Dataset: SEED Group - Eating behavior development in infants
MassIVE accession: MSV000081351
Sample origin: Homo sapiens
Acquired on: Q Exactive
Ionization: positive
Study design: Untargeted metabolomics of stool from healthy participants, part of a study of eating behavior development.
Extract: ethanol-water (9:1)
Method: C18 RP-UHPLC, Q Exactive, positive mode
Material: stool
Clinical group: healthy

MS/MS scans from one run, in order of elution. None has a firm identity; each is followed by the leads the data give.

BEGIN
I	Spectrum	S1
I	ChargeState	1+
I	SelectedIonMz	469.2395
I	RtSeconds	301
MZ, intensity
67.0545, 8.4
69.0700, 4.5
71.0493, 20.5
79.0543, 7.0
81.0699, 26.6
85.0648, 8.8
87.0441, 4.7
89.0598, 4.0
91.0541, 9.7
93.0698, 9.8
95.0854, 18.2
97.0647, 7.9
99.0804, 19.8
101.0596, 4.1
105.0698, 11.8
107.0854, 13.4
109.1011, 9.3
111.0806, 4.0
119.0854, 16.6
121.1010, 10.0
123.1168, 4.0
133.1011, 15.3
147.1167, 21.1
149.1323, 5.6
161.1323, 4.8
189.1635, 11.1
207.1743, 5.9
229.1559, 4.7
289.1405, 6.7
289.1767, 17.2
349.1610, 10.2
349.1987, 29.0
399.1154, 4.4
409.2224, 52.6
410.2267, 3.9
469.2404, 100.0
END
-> Best ion formula, uncertain: C22H38NaO9+. Another ion of the same compound would help confirm this. (p = 0.63).
Peak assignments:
- 67.0545: C5H7+
- 69.0700: C5H9+
- 71.0493: C4H7O+
- 79.0543: C6H7+
- 81.0699: C6H9+
- 85.0648: C5H9O+
- 87.0441: C4H7O2+
- 89.0598: C4H9O2+
- 91.0541: C7H7+
- 93.0698: C7H9+
- 95.0854: C7H11+
- 97.0647: C6H9O+
- 99.0804: C6H11O+
- 101.0596: C5H9O2+
- 105.0698: C8H9+
- 107.0854: C8H11+
- 109.1011: C8H13+
- 111.0806: C7H11O+
- 119.0854: C9H11+
- 121.1010: C9H13+
- 123.1168: C9H15+
- 147.1167: C11H15+
- 149.1323: C11H17+
- 161.1323: C12H17+
- 189.1635: C14H21+
- 207.1743: C14H23O+
- 229.1559: C14H22NaO+
- 289.1405: C15H22NaO4+ (loss of C7H16O5)
- 289.1767: C16H26NaO3+ (loss of C6H12O6)
- 349.1610: C17H26NaO6+ (loss of C5H12O3)
- 349.1987: C18H30NaO5+ (loss of C4H8O4)
- 409.2224: C22H33O7+ (loss of H5NaO2)
- 469.2404: precursor

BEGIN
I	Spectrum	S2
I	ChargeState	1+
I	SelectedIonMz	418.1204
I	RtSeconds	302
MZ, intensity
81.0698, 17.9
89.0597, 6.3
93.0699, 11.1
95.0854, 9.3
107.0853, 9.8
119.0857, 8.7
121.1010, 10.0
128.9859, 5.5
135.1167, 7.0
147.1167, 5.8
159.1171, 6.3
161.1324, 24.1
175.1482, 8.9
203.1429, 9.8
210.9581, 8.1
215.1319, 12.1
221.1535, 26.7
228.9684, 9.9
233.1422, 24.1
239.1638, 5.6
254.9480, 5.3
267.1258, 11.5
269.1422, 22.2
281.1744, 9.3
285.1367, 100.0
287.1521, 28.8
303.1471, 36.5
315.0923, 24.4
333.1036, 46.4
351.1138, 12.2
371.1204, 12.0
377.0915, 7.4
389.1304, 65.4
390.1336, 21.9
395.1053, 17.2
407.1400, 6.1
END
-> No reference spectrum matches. Formula: undetermined. Fragments with one fitting formula: 161.1324 C12H17+, 159.1171 C12H15+, 147.1167 C11H15+, 135.1167 C10H15+, 121.1010 C9H13+, 119.0857 C9H11+, 107.0853 C8H11+, 95.0854 C7H11+, 93.0699 C7H9+, 89.0597 C4H9O2+, 81.0698 C6H9+.

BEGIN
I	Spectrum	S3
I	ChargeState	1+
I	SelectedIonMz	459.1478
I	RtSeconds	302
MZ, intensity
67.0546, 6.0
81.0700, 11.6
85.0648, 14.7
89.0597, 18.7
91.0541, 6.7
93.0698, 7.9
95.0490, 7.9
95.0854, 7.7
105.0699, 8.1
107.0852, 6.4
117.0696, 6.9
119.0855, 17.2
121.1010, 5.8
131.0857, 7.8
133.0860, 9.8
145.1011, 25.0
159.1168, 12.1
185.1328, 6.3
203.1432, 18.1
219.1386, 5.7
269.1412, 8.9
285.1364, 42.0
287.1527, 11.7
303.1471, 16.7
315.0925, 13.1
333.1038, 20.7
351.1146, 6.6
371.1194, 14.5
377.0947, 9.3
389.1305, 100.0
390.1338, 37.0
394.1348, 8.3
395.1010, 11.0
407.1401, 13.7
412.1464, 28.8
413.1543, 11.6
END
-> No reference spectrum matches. Formula: undetermined. Fragments with one fitting formula: 159.1168 C12H15+, 145.1011 C11H13+, 131.0857 C10H11+, 121.1010 C9H13+, 119.0855 C9H11+, 117.0696 C9H9+, 107.0852 C8H11+, 105.0699 C8H9+, 95.0854 C7H11+, 95.0490 C6H7O+, 93.0698 C7H9+, 91.0541 C7H7+, 89.0597 C4H9O2+, 85.0648 C5H9O+, 81.0700 C6H9+, 67.0546 C5H7+. Commonly read as 89.0597 (polyethylene glycol unit), though other structures fit.
